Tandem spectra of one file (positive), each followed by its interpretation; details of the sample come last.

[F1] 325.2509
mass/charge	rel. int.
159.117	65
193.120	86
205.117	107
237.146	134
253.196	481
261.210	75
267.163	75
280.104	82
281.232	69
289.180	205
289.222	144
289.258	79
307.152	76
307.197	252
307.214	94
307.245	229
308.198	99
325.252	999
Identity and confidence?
Ion formula probably C23H33O+. Another ion of the same compound would help confirm this. Eluted at 1089 s.

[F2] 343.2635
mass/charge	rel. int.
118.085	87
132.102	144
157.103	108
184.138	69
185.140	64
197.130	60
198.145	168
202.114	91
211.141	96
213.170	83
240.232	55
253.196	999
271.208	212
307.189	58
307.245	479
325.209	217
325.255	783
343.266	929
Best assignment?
Ion formula probably C23H35O2+. Eluted at 1089 s.
Peaks: 157.103 = C12H13+; 253.196 = C19H25+ (C4H10O2 lost); 271.208 = C19H27O+ (C4H8O lost); 307.245 = C23H31+ (2 H2O lost); 325.255 = C23H33O+ (H2O lost); 343.266 = C23H35O2+ (precursor)

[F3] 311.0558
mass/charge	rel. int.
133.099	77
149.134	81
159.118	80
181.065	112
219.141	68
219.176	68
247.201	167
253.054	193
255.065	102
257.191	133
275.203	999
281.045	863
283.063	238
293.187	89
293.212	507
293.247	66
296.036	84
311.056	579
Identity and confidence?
Ion formula probably C17H11O6+. Eluted at 1090 s.

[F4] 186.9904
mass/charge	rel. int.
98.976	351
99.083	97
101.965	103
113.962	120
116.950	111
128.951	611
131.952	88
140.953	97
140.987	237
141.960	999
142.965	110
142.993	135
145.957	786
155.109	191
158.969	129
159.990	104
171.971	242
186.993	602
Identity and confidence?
Reads as inorganic or metal-containing ion. Eluted at 1091 s.

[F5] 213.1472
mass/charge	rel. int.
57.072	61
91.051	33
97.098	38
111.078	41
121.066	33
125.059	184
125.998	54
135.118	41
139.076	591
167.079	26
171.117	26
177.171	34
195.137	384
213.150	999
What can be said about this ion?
Ion formula probably C12H21O3+. Eluted at 1091 s.
Ranked candidates for C12H20O3 [M+H]+: Dihydrojasmonic Acid, CCCCCC1C(=O)CCC1CC(=O)O: 0.06; 5-hexyl-4-hydroxy-3,5-dimethylfuran-2-one, CCCCCCC1(C)OC(=O)C(C)=C1O: 0.05; 5-hexyl-4-hydroxy-2-methyl-2,3-dihydropyran-6-one, CCCCCCC1=C(O)CC(C)OC1=O: 0.05; 4-(1-hydroxyoctyl)-2H-furan-5-one, CCCCCCCC(O)C1=CCOC1=O: 0.03; not listed: 0.81
Peaks: 125.059 = C7H9O2+ (C5H12O lost); 135.118 = C10H15+ (C2H6O3 lost); 139.076 = C8H11O2+ (C4H10O lost); 195.137 = C12H19O2+ (H2O lost); 213.150 = C12H21O3+ (precursor)

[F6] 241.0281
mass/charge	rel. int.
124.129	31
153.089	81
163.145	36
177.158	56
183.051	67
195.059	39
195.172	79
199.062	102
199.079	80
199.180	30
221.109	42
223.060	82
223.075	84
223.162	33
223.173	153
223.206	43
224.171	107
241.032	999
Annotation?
Composition C12H10NaO2S+; not identified further. Another ion of the same compound would help confirm this. Eluted at 1094 s.

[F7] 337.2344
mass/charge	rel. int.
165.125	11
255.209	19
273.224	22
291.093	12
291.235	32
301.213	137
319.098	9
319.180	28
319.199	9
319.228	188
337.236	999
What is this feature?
Ion formula probably C20H33O4+. Eluted at 1095 s.
Peaks: 273.224 = C19H29O+ (CH2O2 + H2O lost); 291.235 = C19H31O2+ (CH2O2 lost); 319.228 = C20H31O3+ (H2O lost); 337.236 = C20H33O4+ (precursor)

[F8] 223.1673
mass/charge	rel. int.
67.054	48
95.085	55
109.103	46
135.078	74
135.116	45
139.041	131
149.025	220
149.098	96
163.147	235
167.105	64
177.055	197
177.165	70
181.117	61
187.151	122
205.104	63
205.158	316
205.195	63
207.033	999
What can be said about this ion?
Ion C14H23O2+, likely [M+H]+ of C14H22O2; structure open. Eluted at 1097 s.

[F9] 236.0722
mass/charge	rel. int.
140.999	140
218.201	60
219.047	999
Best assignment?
[M+NH4]+ of C12H10O2S; best candidate, uncertain: Diphenylsulfone, O=S(=O)(c1ccccc1)c1ccccc1. This scan alone may not settle the call. Eluted at 1097 s.
Ranked candidates for C12H10O2S [M+NH4]+: Diphenylsulfone, O=S(=O)(c1ccccc1)c1ccccc1: 0.68; not listed: 0.32
Peaks: 219.047 = C12H11O2S+ (NH3 lost)

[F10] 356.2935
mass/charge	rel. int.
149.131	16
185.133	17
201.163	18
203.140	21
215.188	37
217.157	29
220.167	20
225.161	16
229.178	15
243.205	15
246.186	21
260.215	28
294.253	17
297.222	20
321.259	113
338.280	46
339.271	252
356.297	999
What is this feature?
Ion formula probably C24H38NO+. Eluted at 1098 s.
Ranked candidates for C24H41NO3 [M+H-2H2O]+: CC(CCC(N)=O)C1CCC2C3CCC4CC(O)CCC4(C)C3CC(O)C12C: 0.20; not listed: 0.80
Peaks: 149.131 = C11H17+; 185.133 = C14H17+; 201.163 = C15H21+; 217.157 = C15H21O+; 246.186 = C16H24NO+; 297.222 = C21H29O+ (C3H9N lost); 321.259 = C24H33+ (H2O + NH3 lost); 339.271 = C24H35O+ (NH3 lost); 356.297 = C24H38NO+ (precursor)

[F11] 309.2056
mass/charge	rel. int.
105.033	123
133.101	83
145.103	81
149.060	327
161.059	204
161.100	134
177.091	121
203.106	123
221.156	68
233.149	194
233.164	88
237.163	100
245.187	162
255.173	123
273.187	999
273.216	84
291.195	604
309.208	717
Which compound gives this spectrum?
Ion C18H29O4+, likely [M+H]+ of C18H28O4; structure open. Eluted at 1099 s.
Ranked candidates for C18H28O4 [M+H]+: CCC(O)C=CC1C=CC(=O)C1CCCCCCCC(=O)O: 0.14; 9-A1-PhytoP, CCC1C=CC(=O)C1C=CC(O)CCCCCCCC(=O)O: 0.07; 16-B1-PhytoP (LMFA02030004), CCC(O)C=CC1=C(CCCCCCCC(=O)O)C(=O)CC1: 0.07; not listed: 0.72
Peaks: 105.033 = C7H5O+; 133.101 = C10H13+; 145.103 = C11H13+; 149.060 = C9H9O2+; 161.059 = C10H9O2+; 177.091 = C11H13O2+; 221.156 = C14H21O2+ (C4H8O2 lost); 237.163 = C18H21+ (H8O4 lost); 255.173 = C18H23O+ (3 H2O lost); 273.187 = C18H25O2+ (2 H2O lost); 291.195 = C18H27O3+ (H2O lost); 309.208 = C18H29O4+ (precursor)

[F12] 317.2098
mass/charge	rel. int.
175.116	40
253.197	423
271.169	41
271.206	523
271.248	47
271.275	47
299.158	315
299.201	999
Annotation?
Ion C20H29O3+, likely [M+H]+ of C20H28O3; structure open. Eluted at 1099 s.
Peaks: 253.197 = C19H25+ (CH2O2 + H2O lost); 271.169 = C18H23O2+ (C2H6O lost); 271.206 = C19H27O+ (CH2O2 lost); 299.201 = C20H27O2+ (H2O lost)

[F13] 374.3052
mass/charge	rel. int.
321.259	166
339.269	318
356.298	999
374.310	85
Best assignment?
Ion formula probably C24H40NO2+. Eluted at 1099 s.
Ranked candidates: CC(CCC(N)=O)C1CCC2C3CC=C4CC(O)CCC4(C)C3CCC12C as [M+H]+: 0.30; CC(CCC(N)=O)C1CCC2C3CCC4CC(O)CCC4(C)C3CC(O)C12C as [M+H-H2O]+: 0.16; not listed: 0.54
Peaks: 321.259 = C24H33+ (2 H2O + NH3 lost); 339.269 = C24H35O+ (H2O + NH3 lost); 356.298 = C24H38NO+ (H2O lost); 374.310 = C24H40NO2+ (precursor)

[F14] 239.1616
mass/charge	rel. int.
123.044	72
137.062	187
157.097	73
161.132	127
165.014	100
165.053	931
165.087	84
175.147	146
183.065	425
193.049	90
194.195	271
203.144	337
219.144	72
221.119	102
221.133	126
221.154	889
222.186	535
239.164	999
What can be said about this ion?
Ion formula probably C14H23O3+. This scan alone may not settle the call. Eluted at 1104 s.

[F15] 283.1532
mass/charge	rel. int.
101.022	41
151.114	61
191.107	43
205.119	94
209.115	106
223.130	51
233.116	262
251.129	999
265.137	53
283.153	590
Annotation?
Ion C15H23O5+, likely [M+H]+ of C15H22O5; structure open. Eluted at 1104 s.
Peaks: 101.022 = C4H5O3+; 151.114 = C10H15O+; 191.107 = C12H15O2+ (C3H8O3 lost); 233.116 = C14H17O3+ (CH6O2 lost); 251.129 = C14H19O4+ (CH4O lost); 283.153 = C15H23O5+ (precursor)

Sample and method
Mass spectrometer: TripleTOF 5600
Sample: treatment: 1 M NaCl (optimal); method: TripleTOF 5600+ positive, Phenyl-Hexyl nanoLC; material: culture medium; run type: medium control
Data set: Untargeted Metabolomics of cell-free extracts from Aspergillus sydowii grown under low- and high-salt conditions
